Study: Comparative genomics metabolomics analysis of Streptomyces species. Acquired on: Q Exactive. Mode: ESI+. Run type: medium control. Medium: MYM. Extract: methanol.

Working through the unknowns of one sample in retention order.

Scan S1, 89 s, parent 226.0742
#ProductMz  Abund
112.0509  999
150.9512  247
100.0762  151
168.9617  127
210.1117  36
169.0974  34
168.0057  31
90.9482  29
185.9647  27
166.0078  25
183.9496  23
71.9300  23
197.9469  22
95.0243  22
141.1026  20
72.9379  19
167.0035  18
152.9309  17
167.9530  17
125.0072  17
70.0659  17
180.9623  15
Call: Composition C7H16NO5S+; not identified further. This scan alone may not settle the call.

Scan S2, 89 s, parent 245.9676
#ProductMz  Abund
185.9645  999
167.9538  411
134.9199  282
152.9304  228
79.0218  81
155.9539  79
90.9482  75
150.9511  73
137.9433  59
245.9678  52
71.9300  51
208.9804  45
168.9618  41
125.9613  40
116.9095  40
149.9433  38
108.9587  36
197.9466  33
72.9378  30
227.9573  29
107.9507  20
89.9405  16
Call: Likely inorganic or metal-containing ion. (p = 0.80)

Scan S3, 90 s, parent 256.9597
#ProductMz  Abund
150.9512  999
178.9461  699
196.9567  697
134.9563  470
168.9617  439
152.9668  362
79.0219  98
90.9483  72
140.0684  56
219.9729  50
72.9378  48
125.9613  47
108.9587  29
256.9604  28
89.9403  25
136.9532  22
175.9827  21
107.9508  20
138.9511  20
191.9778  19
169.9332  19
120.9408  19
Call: Likely inorganic or metal-containing ion. (p = 0.80)

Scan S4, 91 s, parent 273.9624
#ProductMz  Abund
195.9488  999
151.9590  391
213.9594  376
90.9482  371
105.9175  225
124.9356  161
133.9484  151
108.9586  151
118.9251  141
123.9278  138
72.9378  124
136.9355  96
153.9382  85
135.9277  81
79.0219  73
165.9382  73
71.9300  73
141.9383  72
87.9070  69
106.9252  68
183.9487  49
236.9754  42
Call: Likely inorganic or metal-containing ion. (p = 0.80)

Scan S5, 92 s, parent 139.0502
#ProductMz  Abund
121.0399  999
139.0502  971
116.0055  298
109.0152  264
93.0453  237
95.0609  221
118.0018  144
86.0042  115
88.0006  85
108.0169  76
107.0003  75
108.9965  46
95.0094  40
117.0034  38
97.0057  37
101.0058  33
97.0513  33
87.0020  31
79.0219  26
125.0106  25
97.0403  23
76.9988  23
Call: [M+H]+ of C6H6N2O2; best candidate, uncertain: Urocanic acid, O=C(O)C=Cc1cnc[nH]1. (p = 0.67).
Peak assignments: 93.0453: C5H5N2+ (CH2O2 lost); 95.0609: C5H7N2+ (CO2 lost); 109.0152: C5H3NO2+•; 121.0399: C6H5N2O+ (H2O lost); 139.0502: C6H7N2O2+ precursor
Possible structures for C6H6N2O2 [M+H]+ (probability): 0.67 Urocanic acid, O=C(O)C=Cc1cnc[nH]1; 0.13 2-(1H-pyrimidin-6-ylidene)acetic acid, O=C(O)C=C1C=CN=CN1; 0.03 OC(O)=CC=C1N=CC=N1 (in silico); 0.17 none of these

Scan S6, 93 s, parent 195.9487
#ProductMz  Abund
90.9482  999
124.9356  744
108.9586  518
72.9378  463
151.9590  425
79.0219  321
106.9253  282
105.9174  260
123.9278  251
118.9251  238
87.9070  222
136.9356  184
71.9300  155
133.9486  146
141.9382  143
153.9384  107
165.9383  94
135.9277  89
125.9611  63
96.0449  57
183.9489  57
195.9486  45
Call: Likely inorganic or metal-containing ion. (p = 0.80)

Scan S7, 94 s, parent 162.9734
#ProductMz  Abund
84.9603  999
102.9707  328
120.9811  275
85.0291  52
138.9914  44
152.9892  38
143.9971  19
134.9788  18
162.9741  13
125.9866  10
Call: Likely inorganic or metal-containing ion. (p = 0.80)

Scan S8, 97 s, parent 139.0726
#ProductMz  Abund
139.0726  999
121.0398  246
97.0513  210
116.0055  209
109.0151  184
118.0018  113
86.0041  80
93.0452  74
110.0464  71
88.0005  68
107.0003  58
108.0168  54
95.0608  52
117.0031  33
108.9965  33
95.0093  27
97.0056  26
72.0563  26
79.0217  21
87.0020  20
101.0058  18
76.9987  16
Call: Composition C4H7N6+; not identified further. May be an in-source fragment.

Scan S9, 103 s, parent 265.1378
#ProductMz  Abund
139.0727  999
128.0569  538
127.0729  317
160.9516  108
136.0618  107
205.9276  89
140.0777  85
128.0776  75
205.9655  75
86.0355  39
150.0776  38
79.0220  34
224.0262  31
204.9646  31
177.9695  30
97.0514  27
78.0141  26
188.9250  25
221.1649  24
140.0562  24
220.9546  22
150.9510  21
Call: [M+H]+ of C7H12N12; best candidate, uncertain: Nc1nc(N)nc(NCNc2nc(N)nc(N)n2)n1. (p = 0.60).
Possible structures for C7H12N12 [M+H]+ (probability): 0.60 Nc1nc(N)nc(NCNc2nc(N)nc(N)n2)n1; 0.40 none of these

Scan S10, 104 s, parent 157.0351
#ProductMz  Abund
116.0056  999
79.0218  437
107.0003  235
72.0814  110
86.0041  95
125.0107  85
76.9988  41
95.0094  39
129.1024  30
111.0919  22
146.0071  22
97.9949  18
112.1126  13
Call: Tentative composition C4H13O2S2+. The call may need more than this one scan. Some main peaks are unassigned, so the spectrum may be mixed.

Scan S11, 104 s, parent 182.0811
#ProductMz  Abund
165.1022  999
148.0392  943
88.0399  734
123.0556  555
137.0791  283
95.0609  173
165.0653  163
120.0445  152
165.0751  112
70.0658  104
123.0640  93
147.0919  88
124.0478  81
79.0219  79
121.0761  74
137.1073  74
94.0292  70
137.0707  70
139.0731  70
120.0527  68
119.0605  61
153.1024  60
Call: C9H12NO3+; most likely C9H11NO3 as [M+H]+. No structure assigned. Some main peaks are unassigned, so the spectrum may be mixed.

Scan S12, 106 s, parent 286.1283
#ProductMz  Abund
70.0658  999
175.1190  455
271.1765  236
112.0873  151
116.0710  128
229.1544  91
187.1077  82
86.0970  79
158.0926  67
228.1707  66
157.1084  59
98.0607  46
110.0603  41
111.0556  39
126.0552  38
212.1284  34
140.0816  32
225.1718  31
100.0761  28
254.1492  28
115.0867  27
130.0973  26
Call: C13H20NO6+; most likely C13H19NO6 as [M+H]+. No structure assigned. This scan alone may not settle the call. (p = 0.90).
Peak assignments: 70.0658: C4H8N+; 86.0970: C5H12N+; 98.0607: C5H8NO+ (C8H12O5 lost); 110.0603: C6H8NO+ (C7H12O5 lost); 116.0710: C5H10NO2+ (C8H10O4 lost)
Possible structures for C13H19NO6 [M+H]+ (probability): 0.04 COC1C(CO)OC(Oc2ccc(N)cc2)C(O)C1O; 0.04 2-(4-aminophenoxy)-6-(methoxymethyl)oxane-3,4,5-triol, COCC1OC(Oc2ccc(N)cc2)C(O)C(O)C1O; 0.03 COC1C(O)C(CO)OC(Oc2ccc(N)cc2)C1O; 0.89 none of these

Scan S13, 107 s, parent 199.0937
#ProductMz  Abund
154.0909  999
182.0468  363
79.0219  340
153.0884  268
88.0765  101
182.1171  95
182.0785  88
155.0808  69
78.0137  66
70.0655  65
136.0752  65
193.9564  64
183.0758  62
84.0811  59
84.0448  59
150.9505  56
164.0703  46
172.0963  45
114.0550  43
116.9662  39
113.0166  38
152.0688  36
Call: Tentative composition C6H11N6O2+. This scan alone may not settle the call. Some main peaks are unassigned, so the spectrum may be mixed.

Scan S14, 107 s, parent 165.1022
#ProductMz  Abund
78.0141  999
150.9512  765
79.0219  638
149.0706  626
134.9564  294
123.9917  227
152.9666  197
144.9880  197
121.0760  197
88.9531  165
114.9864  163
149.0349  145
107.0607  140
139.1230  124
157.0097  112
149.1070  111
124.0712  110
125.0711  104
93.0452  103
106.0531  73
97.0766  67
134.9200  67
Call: Tentative composition C9H13N2O+. Some main peaks are unassigned, so the spectrum may be mixed.

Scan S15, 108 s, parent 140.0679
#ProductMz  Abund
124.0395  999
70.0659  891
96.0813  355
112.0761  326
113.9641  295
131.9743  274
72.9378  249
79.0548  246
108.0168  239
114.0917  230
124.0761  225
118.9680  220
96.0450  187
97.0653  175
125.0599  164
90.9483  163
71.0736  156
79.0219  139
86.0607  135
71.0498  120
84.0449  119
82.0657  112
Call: Low-mass fragments fit 96.0450 C5H6NO+, 86.0607 C4H8NO+, 84.0449 C4H6NO+, 79.0548 C6H7+, 71.0498 C4H7O+.

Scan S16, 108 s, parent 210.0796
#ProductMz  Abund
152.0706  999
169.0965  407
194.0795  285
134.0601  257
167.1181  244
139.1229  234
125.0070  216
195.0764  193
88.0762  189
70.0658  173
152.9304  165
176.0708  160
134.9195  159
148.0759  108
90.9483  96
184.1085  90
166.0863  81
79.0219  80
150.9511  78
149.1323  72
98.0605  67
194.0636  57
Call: Composition C7H16NO4S+; not identified further. This scan alone may not settle the call. Some main peaks are unassigned, so the spectrum may be mixed.

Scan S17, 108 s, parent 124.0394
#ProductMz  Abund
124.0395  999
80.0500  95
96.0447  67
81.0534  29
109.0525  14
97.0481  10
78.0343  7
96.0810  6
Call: Tentatively nicotinic acid, O=C(O)c1cccnc1 or a related isomer (C6H5NO2, [M+H]+). Class: Pyridines and derivatives. (p = 0.68).
Peak assignments: 78.0343: C5H4N+ (CH2O2 lost); 80.0500: C5H6N+ (CO2 lost); 96.0447: C5H6NO+ (CO lost); 124.0395: C6H6NO2+ precursor
Possible structures for C6H5NO2 [M+H]+ (probability): 0.43 nicotinic acid, O=C(O)c1cccnc1; 0.57 none of these

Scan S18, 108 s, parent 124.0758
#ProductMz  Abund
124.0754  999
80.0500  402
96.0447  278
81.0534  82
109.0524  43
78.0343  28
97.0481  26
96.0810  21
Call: C7H10NO+; most likely C7H9NO as [M+H]+. No structure assigned. (p = 0.88).
Peak assignments: 78.0343: C5H4N+ (C2H6O lost); 80.0500: C5H6N+ (C2H4O lost); 96.0447: C5H6NO+ (C2H4 lost); 96.0810: C6H10N+ (CO lost); 109.0524: C6H7NO+•; 124.0754: C7H10NO+ precursor

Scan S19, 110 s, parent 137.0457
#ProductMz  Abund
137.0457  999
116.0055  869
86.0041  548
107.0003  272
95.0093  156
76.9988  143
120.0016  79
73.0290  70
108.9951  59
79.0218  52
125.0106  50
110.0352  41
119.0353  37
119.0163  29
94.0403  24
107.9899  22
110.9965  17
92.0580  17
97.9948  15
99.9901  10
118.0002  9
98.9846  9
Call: C5H5N4O+; most likely C5H4N4O as [M+H]+. No structure assigned. Some main peaks are unassigned, so the spectrum may be mixed.

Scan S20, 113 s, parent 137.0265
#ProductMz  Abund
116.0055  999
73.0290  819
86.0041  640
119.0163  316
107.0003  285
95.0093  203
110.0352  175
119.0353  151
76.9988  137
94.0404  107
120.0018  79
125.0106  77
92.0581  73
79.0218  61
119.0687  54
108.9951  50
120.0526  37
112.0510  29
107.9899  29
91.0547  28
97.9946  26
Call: Tentative composition C4H9O3S+.

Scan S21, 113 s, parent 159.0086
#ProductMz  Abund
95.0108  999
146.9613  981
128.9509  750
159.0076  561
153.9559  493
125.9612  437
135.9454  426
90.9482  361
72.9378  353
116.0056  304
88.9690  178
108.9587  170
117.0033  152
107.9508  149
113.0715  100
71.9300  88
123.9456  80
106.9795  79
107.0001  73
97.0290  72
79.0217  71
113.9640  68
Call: Likely inorganic or metal-containing ion. This scan alone may not settle the call. (p = 0.78)

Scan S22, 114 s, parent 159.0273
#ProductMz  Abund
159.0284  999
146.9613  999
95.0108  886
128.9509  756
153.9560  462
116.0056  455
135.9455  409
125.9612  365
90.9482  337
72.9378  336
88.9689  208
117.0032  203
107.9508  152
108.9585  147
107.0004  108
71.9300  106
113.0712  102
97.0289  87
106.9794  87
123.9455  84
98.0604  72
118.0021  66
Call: Likely inorganic or metal-containing ion. (p = 0.80)
